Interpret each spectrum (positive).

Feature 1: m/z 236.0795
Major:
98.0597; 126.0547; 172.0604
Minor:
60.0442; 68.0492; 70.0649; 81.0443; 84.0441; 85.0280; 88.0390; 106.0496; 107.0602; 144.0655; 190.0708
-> Small ions: 144.0655 C6H10NO3+, 126.0547 C6H8NO2+, 107.0602 C6H7N2+, 106.0496 C3H8NO3+, 98.0597 C5H8NO+, 88.0390 C3H6NO2+, 85.0280 C4H5O2+, 84.0441 C4H6NO+, 81.0443 C4H5N2+, 70.0649 C4H8N+, 68.0492 C4H6N+, 60.0442 C2H6NO+. Often a marker: 84.0441 (glutamate or glutamine fragment), 70.0649 (proline immonium); isomers are possible. Observed at 0.8 min.

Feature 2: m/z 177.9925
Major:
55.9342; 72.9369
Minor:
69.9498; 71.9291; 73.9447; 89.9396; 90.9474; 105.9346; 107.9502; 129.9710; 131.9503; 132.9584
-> Likely inorganic or metal-containing ion. (p = 0.80). Observed at 1.0 min.

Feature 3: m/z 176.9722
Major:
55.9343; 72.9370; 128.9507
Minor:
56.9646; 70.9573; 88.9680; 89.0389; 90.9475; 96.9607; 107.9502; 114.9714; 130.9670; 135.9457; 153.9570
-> Likely inorganic or metal-containing ion. (p = 0.80). Observed at 0.6 min.

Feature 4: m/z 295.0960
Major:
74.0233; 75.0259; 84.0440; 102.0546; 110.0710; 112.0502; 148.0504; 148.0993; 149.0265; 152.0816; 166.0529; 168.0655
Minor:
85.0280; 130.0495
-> Likely formula C10H18N2O6S ([M+H]+, ion C10H19N2O6S+). Class: Carboxylic acids and derivatives. A better scan would help confirm this. (p = 0.82). Observed at 0.9 min.
Peak formulas, by exact mass: 74.0233: C2H4NO2+ | 75.0259: C3H7S+ | 84.0440: C4H6NO+ | 85.0280: C4H5O2+ | 102.0546: C4H8NO2+ (loss of C6H11NO4S) | 130.0495: C5H8NO3+ (loss of C5H11NO3S) | 148.0993: C9H12N2+• | 149.0265: C5H9O3S+ (loss of C5H10N2O3) | 166.0529: C5H12NO3S+ (loss of C5H7NO3) | 168.0655: C8H10NO3+ (loss of C2H9NO3S)
Candidates for C10H18N2O6S [M+H]+, with the chance of each: gamma-Glutamyl-methionine sulfoxide, C[S+]([O-])CCC(NC(=O)CCC(N)C(=O)O)C(=O)O, p=0.44 | C[S+]([O-])CCC(NC(=O)C(N)CCC(=O)O)C(=O)O, p=0.03 | something else, p=0.53

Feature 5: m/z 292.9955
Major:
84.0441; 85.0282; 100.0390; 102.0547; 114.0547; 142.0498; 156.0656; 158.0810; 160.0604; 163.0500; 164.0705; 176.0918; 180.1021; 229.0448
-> Likely inorganic or metal-containing ion. A better scan would help confirm this. (p = 0.78). Observed at 1.1 min.

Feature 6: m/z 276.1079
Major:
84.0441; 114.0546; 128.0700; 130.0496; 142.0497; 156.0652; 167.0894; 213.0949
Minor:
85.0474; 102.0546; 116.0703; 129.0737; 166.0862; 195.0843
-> Likely formula C11H17NO7 ([M+H]+, ion C11H18NO7+). Class: Carboxylic acids and derivatives. (p = 0.79). Observed at 1.1 min.
Peak formulas, by exact mass: 84.0441: C4H6NO+ (loss of C7H12O6) | 102.0546: C4H8NO2+ (loss of C7H10O5) | 114.0546: C5H8NO2+ (loss of C6H10O5) | 116.0703: C5H10NO2+ (loss of C6H8O5) | 128.0700: C6H10NO2+ (loss of C5H8O5) | 130.0496: C5H8NO3+ (loss of C6H10O4) | 142.0497: C6H8NO3+ (loss of C5H10O4) | 156.0652: C7H10NO3+ (loss of C4H8O4) | 166.0862: C9H12NO2+ (loss of C2H6O5)
Candidates for C11H17NO7 [M+H]+, with the chance of each: 2-[[(4R)-4-carboxypentanoyl]amino]pentanedioic acid, CC(CCC(=O)NC(CCC(=O)O)C(=O)O)C(=O)O, p=0.06 | 2-(5-carboxypentanoylamino)pentanedioic acid, O=C(O)CCCCC(=O)NC(CCC(=O)O)C(=O)O (in silico), p=0.05 | something else, p=0.89

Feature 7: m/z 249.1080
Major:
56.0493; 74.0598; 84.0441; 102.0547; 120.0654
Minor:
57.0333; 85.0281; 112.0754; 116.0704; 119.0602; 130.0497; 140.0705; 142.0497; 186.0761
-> Likely gamma-glutamylthreonine, CC(O)C(NC(=O)CCC(N)C(=O)O)C(=O)O (C9H16N2O6, [M+H]+). Class: Carboxylic acids and derivatives. (p = 0.77). Observed at 0.9 min.
Peak formulas, by exact mass: 56.0493: C3H6N+ (loss of C6H11NO6) | 74.0598: C3H8NO+ (loss of C6H9NO5) | 84.0441: C4H6NO+ (loss of C5H11NO5) | 102.0547: C4H8NO2+ (loss of C5H9NO4) | 119.0602: C7H7N2+ (loss of C2H10O6) | 120.0654: C4H10NO3+ (loss of C5H7NO3) | 130.0497: C5H8NO3+ (loss of C4H9NO3) | 140.0705: C7H10NO2+ (loss of C2H7NO4) | 186.0761: C8H12NO4+ (loss of CH5NO2)
Candidates for C9H16N2O6 [M+H]+, with the chance of each: gamma-glutamylthreonine, CC(O)C(NC(=O)CCC(N)C(=O)O)C(=O)O, p=0.77 | something else, p=0.23

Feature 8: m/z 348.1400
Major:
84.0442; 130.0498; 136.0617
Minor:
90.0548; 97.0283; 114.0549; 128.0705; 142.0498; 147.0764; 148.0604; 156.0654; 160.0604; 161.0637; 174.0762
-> Ion formula probably C13H22N3O8+. Observed at 1.1 min.

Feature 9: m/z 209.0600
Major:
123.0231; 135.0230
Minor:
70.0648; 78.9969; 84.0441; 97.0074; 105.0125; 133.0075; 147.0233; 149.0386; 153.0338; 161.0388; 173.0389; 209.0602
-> Small ions: 84.0441 C4H6NO+, 70.0648 C4H8N+. Often a marker: 84.0441 (glutamate or glutamine fragment), 70.0648 (proline immonium); isomers are possible. Observed at 1.0 min.

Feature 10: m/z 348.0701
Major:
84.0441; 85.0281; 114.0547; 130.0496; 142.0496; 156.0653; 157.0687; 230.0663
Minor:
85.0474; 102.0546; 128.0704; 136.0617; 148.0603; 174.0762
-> [M+H]+ of C10H14N5O7P; probably adenosine 5'-monophosphate, Nc1ncnc2c1ncn2C1OC(COP(=O)(O)O)C(O)C1O or a near isomer. A better scan would help confirm this. (p = 0.85). Observed at 1.1 min.
Peak formulas, by exact mass: 84.0441: C4H6NO+ | 85.0281: C4H5O2+ | 102.0546: C4H8NO2+ | 114.0547: C5H8NO2+ | 128.0704: C6H10NO2+ | 130.0496: C5H8NO3+ | 136.0617: C5H6N5+ | 142.0496: C6H8NO3+ | 148.0603: C5H10NO4+ | 156.0653: C7H10NO3+ (loss of C3H5N4O4P)
Candidates for C10H14N5O7P [M+H]+, with the chance of each: adenosine 5'-monophosphate, Nc1ncnc2c1ncn2C1OC(COP(=O)(O)O)C(O)C1O, p=0.45 | 2'-Adenylic acid, Nc1ncnc2c1ncn2C1OC(CO)C(O)C1OP(=O)(O)O, p=0.14 | 3'-AMP, Nc1ncnc2c1ncn2C1OC(CO)C(OP(=O)(O)O)C1O, p=0.13 | Nc1ncnc2c1ncn2C1OC(C(O)P(=O)(O)O)C(O)C1O, p=0.04 | something else, p=0.24

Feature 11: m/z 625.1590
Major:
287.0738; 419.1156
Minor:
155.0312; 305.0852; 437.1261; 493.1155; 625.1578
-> Likely formula C22H34O19 ([M+Na]+, ion C22H34NaO19+). Class: Organooxygen compounds. (p = 0.82). Observed at 0.9 min.
Peak formulas, by exact mass: 287.0738: C10H16NaO8+ | 305.0852: C12H17O9+ | 419.1156: C15H24NaO12+ | 437.1261: C15H26NaO13+ (loss of C7H8O6) | 625.1578: precursor
Candidates for C22H34O19 [M+Na]+, with the chance of each: Ribocitrin, O=C(O)CCC(CC(=O)O)(OC1OC(CO)C(OC2OC(CO)C(O)C2OC2OC(CO)C(O)C2O)C1O)C(=O)O, p=0.46 | O=C(O)CCC(CC(=O)O)(OC1OC(CO)C(OC2OC(CO)C(O)C2O)C1OC1OC(CO)C(O)C1O)C(=O)O, p=0.18 | something else, p=0.36

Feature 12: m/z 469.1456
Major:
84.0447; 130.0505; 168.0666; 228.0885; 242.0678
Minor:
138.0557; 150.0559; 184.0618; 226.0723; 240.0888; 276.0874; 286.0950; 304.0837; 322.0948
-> Small ions: 84.0447 C4H6NO+. Often a marker: 84.0447 (glutamate or glutamine fragment); isomers are possible. Observed at 0.9 min.

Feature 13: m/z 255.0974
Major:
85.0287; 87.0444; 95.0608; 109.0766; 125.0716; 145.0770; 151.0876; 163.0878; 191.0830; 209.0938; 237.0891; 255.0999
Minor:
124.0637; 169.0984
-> Small ions: 95.0608 C5H7N2+, 87.0444 C4H7O2+, 85.0287 C4H5O2+. Observed at 0.9 min.

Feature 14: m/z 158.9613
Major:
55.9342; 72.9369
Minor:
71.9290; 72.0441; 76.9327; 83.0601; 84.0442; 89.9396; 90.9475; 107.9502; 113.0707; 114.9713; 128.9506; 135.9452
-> Likely inorganic or metal-containing ion. (p = 0.80). Observed at 0.5 min.

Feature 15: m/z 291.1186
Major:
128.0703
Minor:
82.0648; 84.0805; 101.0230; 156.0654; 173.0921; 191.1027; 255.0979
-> [M+H]+ of C11H18N2O7; best candidate, uncertain: N-succinyl-LL-2,6-diaminopimelic acid, NC(CCCC(NC(=O)CCC(=O)O)C(=O)O)C(=O)O. Class: Carboxylic acids and derivatives. (p = 0.68). Observed at 0.9 min.
Peak formulas, by exact mass: 82.0648: C5H8N+ | 101.0230: C4H5O3+ (loss of C7H14N2O4) | 128.0703: C6H10NO2+ (loss of C5H9NO5) | 173.0921: C7H13N2O3+ (loss of C4H6O4)
Candidates for C11H18N2O7 [M+H]+, with the chance of each: N-succinyl-LL-2,6-diaminopimelic acid, NC(CCCC(NC(=O)CCC(=O)O)C(=O)O)C(=O)O, p=0.68 | something else, p=0.32

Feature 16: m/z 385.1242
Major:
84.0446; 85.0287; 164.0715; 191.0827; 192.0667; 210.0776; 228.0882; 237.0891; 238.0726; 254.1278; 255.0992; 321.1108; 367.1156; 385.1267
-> Small ions: 85.0287 C4H5O2+, 84.0446 C4H6NO+. Often a marker: 84.0446 (glutamate or glutamine fragment); isomers are possible. Observed at 0.9 min.

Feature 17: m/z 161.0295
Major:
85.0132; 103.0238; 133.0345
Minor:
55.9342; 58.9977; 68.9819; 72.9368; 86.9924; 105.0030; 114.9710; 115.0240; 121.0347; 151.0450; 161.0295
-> Probably not a sample metabolite as such: magnesium adduct ion, MgC4H9O5+. (p = 0.63). Observed at 0.7 min.

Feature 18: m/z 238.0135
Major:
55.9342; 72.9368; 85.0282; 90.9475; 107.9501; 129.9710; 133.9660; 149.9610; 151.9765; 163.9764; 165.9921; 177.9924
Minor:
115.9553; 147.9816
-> Likely inorganic or metal-containing ion. (p = 0.80). Observed at 1.0 min.

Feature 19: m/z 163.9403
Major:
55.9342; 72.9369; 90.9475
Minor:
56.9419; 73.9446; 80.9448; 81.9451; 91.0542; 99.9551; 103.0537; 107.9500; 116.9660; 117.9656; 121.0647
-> Likely inorganic or metal-containing ion. (p = 0.80). Observed at 0.6 min.

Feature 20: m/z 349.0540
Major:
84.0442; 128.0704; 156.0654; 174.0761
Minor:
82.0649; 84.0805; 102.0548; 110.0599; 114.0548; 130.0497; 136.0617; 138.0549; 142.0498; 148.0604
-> Ranked ion formulas (unconfirmed): C10H14N4O8P+ (93% of fragment height). If right, neutral C10H13N4O8P, [M+H]+. Under C10H14N4O8P+: assigned ions: 174.0761 C7H12NO4+, 156.0654 C7H10NO3+, 148.0604 C5H10NO4+, 142.0498 C6H8NO3+, 138.0549 C7H8NO2+, 130.0497 C5H8NO3+, 128.0704 C6H10NO2+, 114.0548 C5H8NO2+, 110.0599 C6H8NO+, 102.0548 C4H8NO2+, 84.0805 C5H10N+, 84.0442 C4H6NO+, 82.0649 C5H8N+. Observed at 1.1 min.

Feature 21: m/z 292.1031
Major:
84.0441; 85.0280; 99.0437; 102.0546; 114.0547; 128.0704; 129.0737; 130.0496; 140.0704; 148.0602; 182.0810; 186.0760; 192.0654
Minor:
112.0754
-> [M+H]+ of C11H17NO8; probably O=C(O)CCCC(NC(CCC(=O)O)C(=O)O)C(=O)O or a near isomer. Class: Carboxylic acids and derivatives. (p = 0.80). Observed at 1.1 min.
Peak formulas, by exact mass: 84.0441: C4H6NO+ | 85.0280: C4H5O2+ | 99.0437: C5H7O2+ (loss of C6H11NO6) | 102.0546: C4H8NO2+ (loss of C7H10O6) | 112.0754: C6H10NO+ (loss of C5H8O7) | 114.0547: C5H8NO2+ (loss of C6H10O6) | 128.0704: C6H10NO2+ (loss of C5H8O6) | 130.0496: C5H8NO3+ (loss of C6H10O5) | 140.0704: C7H10NO2+ (loss of C4H8O6) | 148.0602: C5H10NO4+ (loss of C6H8O4) | 182.0810: C9H12NO3+ (loss of C2H6O5) | 186.0760: C8H12NO4+ (loss of C3H6O4) | 192.0654: C10H10NO3+ (loss of CH8O5)
Candidates for C11H17NO8 [M+H]+, with the chance of each: O=C(O)CCCC(NC(CCC(=O)O)C(=O)O)C(=O)O, p=0.37 | something else, p=0.63

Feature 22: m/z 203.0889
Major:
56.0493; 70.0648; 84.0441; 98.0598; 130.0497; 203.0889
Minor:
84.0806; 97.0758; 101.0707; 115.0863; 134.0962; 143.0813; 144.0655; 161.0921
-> Small ions: 161.0921 C6H13N2O3+, 144.0655 C6H10NO3+, 143.0813 C6H11N2O2+, 130.0497 C5H8NO3+, 101.0707 C4H9N2O+, 98.0598 C5H8NO+, 97.0758 C5H9N2+, 84.0806 C5H10N+, 84.0441 C4H6NO+, 70.0648 C4H8N+, 56.0493 C3H6N+. Often a marker: 84.0441 (glutamate or glutamine fragment), 70.0648 (proline immonium); isomers are possible. Observed at 1.1 min.

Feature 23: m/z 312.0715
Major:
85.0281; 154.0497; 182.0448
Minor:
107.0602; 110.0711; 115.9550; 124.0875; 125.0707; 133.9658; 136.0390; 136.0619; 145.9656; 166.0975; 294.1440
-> Ion formula probably C13H14NO8+. Another ion of the same compound would help confirm this. (p = 0.53). Observed at 1.1 min.
Peak formulas, by exact mass: 85.0281: C4H5O2+ | 136.0390: C7H6NO2+ (loss of C6H8O6) | 154.0497: C7H8NO3+ (loss of C6H6O5) | 182.0448: C8H8NO4+ (loss of C5H6O4)

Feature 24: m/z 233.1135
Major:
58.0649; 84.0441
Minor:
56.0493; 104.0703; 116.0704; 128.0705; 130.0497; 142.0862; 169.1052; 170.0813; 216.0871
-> Likely gamma-Glutamyl-2-aminobutyric acid, CCC(NC(=O)CCC(N)C(=O)O)C(=O)O (C9H16N2O5, [M+H]+). Class: Carboxylic acids and derivatives. (p = 0.83). Observed at 0.9 min.
Peak formulas, by exact mass: 56.0493: C3H6N+ (loss of C6H11NO5) | 58.0649: C3H8N+ (loss of C6H9NO5) | 84.0441: C4H6NO+ (loss of C5H11NO4) | 104.0703: C4H10NO2+ (loss of C5H7NO3) | 130.0497: C5H8NO3+ (loss of C4H9NO2) | 142.0862: C7H12NO2+ (loss of C2H5NO3) | 170.0813: C8H12NO3+ (loss of CH5NO2)
Candidates for C9H16N2O5 [M+H]+, with the chance of each: gamma-Glutamyl-2-aminobutyric acid, CCC(NC(=O)CCC(N)C(=O)O)C(=O)O, p=0.83 | something else, p=0.17

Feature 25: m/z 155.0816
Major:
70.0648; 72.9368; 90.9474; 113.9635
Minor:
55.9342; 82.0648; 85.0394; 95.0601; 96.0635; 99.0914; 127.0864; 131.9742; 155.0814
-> Ion formula probably C7H11N2O2+. Much of the strong signal is not assigned to this ion. Observed at 0.7 min.

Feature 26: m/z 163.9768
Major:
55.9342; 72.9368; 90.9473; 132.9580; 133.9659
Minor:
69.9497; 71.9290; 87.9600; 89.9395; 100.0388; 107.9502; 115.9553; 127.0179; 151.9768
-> Likely inorganic or metal-containing ion. (p = 0.80). Observed at 1.0 min.

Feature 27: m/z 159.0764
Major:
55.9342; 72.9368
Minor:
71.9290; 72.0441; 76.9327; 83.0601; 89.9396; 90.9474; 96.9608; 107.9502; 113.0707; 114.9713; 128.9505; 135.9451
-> Ion formula probably C6H11N2O3+. Much of the strong signal is not assigned to this ion. Observed at 0.5 min.

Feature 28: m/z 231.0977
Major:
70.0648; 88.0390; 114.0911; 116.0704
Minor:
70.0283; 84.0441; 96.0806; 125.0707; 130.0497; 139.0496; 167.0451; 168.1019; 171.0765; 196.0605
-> [M+H]+ of C9H14N2O5; a weak lead is Aspartyl-proline, NC(CC(=O)O)C(=O)N1CCCC1C(=O)O or something close to it. Class: Carboxylic acids and derivatives. (p = 0.61). Observed at 1.1 min.
Peak formulas, by exact mass: 70.0283: C3H4NO+ (loss of C6H11NO4) | 70.0648: C4H8N+ (loss of C5H7NO5) | 84.0441: C4H6NO+ (loss of C5H9NO4) | 88.0390: C3H6NO2+ (loss of C6H9NO3) | 114.0911: C6H12NO+ (loss of C3H3NO4) | 116.0704: C5H10NO2+ (loss of C4H5NO3) | 125.0707: C6H9N2O+ (loss of C3H6O4) | 130.0497: C5H8NO3+ (loss of C4H7NO2) | 139.0496: C6H7N2O2+ (loss of C3H8O3) | 167.0451: C7H7N2O3+ (loss of C2H8O2) | 171.0765: C7H11N2O3+ (loss of C2H4O2) | 196.0605: C9H10NO4+ (loss of H2O + NH3)
Candidates for C9H14N2O5 [M+H]+, with the chance of each: Aspartyl-proline, NC(CC(=O)O)C(=O)N1CCCC1C(=O)O, p=0.61 | something else, p=0.39

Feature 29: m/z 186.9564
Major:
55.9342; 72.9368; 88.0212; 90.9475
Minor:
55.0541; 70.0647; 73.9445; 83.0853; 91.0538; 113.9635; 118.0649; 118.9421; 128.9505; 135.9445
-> Likely inorganic or metal-containing ion. (p = 0.80). Observed at 0.6 min.

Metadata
Species: Amycolatopsis japonicum
MS platform: Orbitrap ID-X
Preparation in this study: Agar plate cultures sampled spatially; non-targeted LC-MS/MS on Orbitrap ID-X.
Setting: agar plate
Project: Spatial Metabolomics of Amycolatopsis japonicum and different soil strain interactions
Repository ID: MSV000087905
